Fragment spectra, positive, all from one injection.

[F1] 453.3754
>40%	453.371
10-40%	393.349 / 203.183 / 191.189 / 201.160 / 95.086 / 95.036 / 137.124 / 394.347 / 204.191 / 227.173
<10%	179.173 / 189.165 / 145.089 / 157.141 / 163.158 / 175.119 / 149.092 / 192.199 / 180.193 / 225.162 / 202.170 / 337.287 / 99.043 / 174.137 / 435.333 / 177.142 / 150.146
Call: Best ion formula, uncertain: C31H49O2+. This scan alone may not settle the call. Eluted at 9.0 min.

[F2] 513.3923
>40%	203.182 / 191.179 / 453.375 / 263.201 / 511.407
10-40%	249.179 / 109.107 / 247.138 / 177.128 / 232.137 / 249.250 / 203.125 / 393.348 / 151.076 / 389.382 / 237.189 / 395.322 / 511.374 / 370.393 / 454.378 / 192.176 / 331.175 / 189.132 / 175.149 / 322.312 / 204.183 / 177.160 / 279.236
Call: Best ion formula, uncertain: C33H53O4+. Eluted at 9.0 min.
Peak formulas, by exact mass: 151.076: C9H11O2+ | 175.149: C13H19+ | 177.128: C12H17O+ | 191.179: C14H23+ | 203.182: C15H23+ | 263.201: C17H27O2+ | 389.382: C27H49O+ (C6H4O3 lost) | 393.348: C29H45+ (C4H8O4 lost) | 453.375: C31H49O2+ (C2H4O2 lost)

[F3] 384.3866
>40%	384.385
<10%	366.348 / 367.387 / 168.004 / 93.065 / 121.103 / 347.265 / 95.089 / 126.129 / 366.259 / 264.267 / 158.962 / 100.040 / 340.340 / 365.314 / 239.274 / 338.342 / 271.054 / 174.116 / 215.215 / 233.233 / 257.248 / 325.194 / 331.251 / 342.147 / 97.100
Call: Best ion formula, uncertain: C24H50NO2+. This scan alone may not settle the call. Eluted at 9.0 min.

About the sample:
Source given for the study: environmental samples
Mass spectrometer: maXis
This injection: treatment: cadaver decomposition; setting: semi-arid steppe facility; method: reverse phase C18, positive ESI, maXis II; material: soil swab near human cadaver
Dataset: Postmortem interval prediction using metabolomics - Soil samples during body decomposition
